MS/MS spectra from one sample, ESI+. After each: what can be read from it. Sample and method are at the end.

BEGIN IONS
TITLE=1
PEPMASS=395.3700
159.1190 100 C12H15+
145.1031 100 C11H13+
395.3711 83 precursor
147.1194 52
133.1026 48 C10H13+
131.0871 29 C10H11+
157.1038 28
81.0718 28 C6H9+
107.0863 26 C8H11+
173.1343 25 C13H17+
95.0868 25 C7H11+
199.1498 24 C15H19+
109.1033 23 C8H13+
119.0872 19 C9H11+
213.1669 19
105.0716 18 C8H9+
161.1347 17 C12H17+
123.1176 15 C9H15+
185.1332 14 C14H17+
149.1345 14 C11H17+
137.1346 13 C10H17+
93.0715 13 C7H9+
117.0710 13 C9H9+
175.1504 13 C13H19+
160.1220 12
135.1187 12 C10H15+
121.1027 11 C9H13+
146.1062 11
END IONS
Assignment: Likely formula C29H50O2 ([M+H-2H2O]+, ion C29H47+). tR 466 s.

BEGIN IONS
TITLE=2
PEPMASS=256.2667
256.2669 100 precursor
88.0768 11 C4H10NO+
102.0923 10 C5H12NO+
116.1089 4 C6H14NO+
130.1227 3 C7H16NO+
95.0858 2 C7H11+
186.1861 2 C11H24NO+ (loss of C5H10)
121.1012 2 C9H13+
161.0643 2
144.1423 2
74.0629 1
158.1561 1 C9H20NO+ (loss of C7H14)
149.0125 1
83.0877 1 C6H11+
200.1995 1 C12H26NO+ (loss of C4H8)
97.1015 1 C7H13+
END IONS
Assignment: [M+H]+ of C16H33NO; a weak lead is amylamine-C11:0, CCCCCCCCCCC(=O)NCCCCC or something close to it. A better scan would help confirm this. tR 468 s.

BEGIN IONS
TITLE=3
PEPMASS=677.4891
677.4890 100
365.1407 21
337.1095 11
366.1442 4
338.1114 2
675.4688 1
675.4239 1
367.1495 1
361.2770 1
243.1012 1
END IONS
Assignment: Best ion formula, uncertain: C34H70NaO11+. Another ion of the same compound would help confirm this. tR 468 s.

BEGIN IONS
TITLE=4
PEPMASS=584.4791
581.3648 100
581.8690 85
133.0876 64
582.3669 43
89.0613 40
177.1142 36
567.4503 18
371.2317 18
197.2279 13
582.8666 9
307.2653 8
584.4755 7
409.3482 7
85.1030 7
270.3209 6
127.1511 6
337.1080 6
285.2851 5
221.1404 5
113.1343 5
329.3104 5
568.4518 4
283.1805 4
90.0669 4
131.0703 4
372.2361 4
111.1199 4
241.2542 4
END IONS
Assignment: Best ion formula, uncertain: C30H66NO9+. A better scan would help confirm this. Some main peaks are unassigned, so the spectrum may be mixed. tR 472 s.

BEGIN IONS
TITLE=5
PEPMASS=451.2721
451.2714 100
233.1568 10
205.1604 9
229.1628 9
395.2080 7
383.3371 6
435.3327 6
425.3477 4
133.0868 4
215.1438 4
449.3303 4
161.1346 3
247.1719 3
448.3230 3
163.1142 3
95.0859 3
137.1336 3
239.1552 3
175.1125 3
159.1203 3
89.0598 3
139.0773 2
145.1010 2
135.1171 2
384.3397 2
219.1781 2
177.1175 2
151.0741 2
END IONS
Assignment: Best ion formula, uncertain: C25H39O7+. tR 472 s.

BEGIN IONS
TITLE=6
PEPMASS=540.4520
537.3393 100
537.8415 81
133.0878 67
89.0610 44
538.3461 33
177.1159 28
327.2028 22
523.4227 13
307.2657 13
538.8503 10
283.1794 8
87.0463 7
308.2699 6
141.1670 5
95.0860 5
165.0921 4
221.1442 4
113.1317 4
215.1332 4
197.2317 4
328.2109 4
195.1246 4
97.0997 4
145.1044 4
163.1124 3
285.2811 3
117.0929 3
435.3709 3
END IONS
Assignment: Best ion formula, uncertain: C28H62NO8+. A better scan would help confirm this. Some main peaks are unassigned, so the spectrum may be mixed. tR 472 s.

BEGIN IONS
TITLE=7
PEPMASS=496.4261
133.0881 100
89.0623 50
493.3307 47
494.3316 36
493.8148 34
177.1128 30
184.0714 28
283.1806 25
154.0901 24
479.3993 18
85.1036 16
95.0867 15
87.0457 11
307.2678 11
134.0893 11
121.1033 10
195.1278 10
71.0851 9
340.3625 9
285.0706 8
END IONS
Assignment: Best ion formula, uncertain: C26H58NO7+. A better scan would help confirm this. tR 474 s.

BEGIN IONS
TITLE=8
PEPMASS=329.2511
149.0607 100 C9H9O2+
105.0354 21 C7H5O+
327.3876 19
117.0714 14 C9H9+
215.1801 14 C16H23+
91.0565 14
119.0871 12 C9H11+
326.3820 12
107.0866 12 C8H11+
133.1033 12 C10H13+
95.0867 11 C7H11+
105.0711 10 C8H9+
131.0875 10 C10H11+
93.0701 10 C7H9+
161.1339 9 C12H17+
161.1001 7
147.1180 7 C11H15+
159.1189 7 C12H15+
83.0876 6 C6H11+
121.1040 6
329.2471 6 precursor
81.0734 6
173.1327 6 C13H17+
186.2248 6
143.0857 5 C11H11+
149.1327 5 C11H17+
187.1138 5 C13H15O+
79.0555 5 C6H7+
END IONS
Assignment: Likely formula C22H32O2 ([M+H]+, ion C22H33O2+). A better scan would help confirm this. tR 478 s.

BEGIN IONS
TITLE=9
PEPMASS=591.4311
411.3665 100 C29H47O+
412.3700 33
589.4346 16
413.3734 4
429.3767 3
END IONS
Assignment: Likely formula C35H58O7 ([M+H]+, ion C35H59O7+). A better scan would help confirm this. tR 479 s.
Ranked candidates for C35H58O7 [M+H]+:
CCC(CCC(C)C1CCC2C3C(=O)C=C4CC(OC5OC(CO)C(O)C(O)C5O)CCC4(C)C3CCC12C)C(C)C (0.38)
not listed (0.62)

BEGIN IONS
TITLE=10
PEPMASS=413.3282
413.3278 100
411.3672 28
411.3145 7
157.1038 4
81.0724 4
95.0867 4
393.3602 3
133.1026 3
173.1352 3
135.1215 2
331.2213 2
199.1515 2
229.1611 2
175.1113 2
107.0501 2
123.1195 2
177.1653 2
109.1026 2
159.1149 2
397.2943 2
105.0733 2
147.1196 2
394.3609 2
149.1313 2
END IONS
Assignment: Small ions: 109.1026 C8H13+, 95.0867 C7H11+. tR 479 s.

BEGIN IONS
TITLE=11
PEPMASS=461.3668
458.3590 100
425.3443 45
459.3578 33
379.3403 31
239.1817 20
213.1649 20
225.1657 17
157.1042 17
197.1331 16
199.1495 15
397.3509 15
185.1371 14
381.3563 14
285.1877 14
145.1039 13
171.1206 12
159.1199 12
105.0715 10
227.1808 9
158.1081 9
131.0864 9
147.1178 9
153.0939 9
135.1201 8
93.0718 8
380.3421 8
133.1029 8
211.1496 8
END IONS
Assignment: Best ion formula, uncertain: C29H49O4+. A better scan would help confirm this. tR 479 s.

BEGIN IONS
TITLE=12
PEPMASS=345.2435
163.0774 100 C10H11O2+
105.0353 91 C7H5O+
345.2432 57 precursor
164.0820 14
106.0383 11
343.1996 8
95.0502 5 C6H7O+
277.1005 4
247.2522 4
201.0590 4
END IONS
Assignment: Best ion formula, uncertain: C22H33O3+. tR 482 s.

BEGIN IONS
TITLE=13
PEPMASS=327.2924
95.0866 100 C7H11+
109.1022 74 C8H13+
133.1034 68 C10H13+
147.1192 49
107.0866 46 C8H11+
81.0721 44
119.0870 44 C9H11+
245.2278 40 C18H29+ (loss of C2H10O3)
161.1328 36 C12H17+
263.2410 36
121.1021 36 C9H13+
149.1348 35
105.0713 32 C8H9+
123.1183 32 C9H15+
93.0724 30
135.1183 29 C10H15+
83.0866 26 C6H11+
175.1499 26 C13H19+
189.1683 26
137.1345 26 C10H17+
163.1513 25
91.0560 23 C7H7+
97.1010 21 C7H13+
97.0655 21 C6H9O+
69.0712 18 C5H9+
137.0996 15
79.0558 15 C6H7+
67.0572 15
END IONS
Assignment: Likely formula C20H38O3 ([M+H]+, ion C20H39O3+). A better scan would help confirm this. tR 483 s.
Ranked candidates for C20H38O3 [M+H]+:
ethyl 8-(3-octyloxiran-2-yl)octanoate, CCCCCCCCC1OC1CCCCCCCC(=O)OCC (0.12)
not listed (0.88)

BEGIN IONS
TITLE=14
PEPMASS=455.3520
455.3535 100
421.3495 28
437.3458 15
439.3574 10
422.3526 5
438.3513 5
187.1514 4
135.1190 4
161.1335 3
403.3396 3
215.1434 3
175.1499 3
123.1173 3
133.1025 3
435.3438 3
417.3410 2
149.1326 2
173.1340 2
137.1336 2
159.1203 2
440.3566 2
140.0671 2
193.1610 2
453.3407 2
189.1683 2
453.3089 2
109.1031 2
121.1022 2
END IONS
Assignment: Likely formula C30H46O3 ([M+H]+, ion C30H47O3+). tR 486 s.

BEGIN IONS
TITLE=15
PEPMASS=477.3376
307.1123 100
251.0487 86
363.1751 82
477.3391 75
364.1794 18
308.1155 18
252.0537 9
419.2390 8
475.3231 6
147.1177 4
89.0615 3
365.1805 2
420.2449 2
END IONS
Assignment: The ion is C30H46NaO3+. Another ion of the same compound would help confirm this. Some main peaks are unassigned, so the spectrum may be mixed. tR 486 s.

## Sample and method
Organism: Homo sapiens
Acquired on: maXis
Preparation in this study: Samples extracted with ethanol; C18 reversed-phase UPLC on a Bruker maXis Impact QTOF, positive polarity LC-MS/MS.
Method: C18 RP-UPLC maXis Impact positive mode
Clinical group: healthy late preterm infant
Material: feces
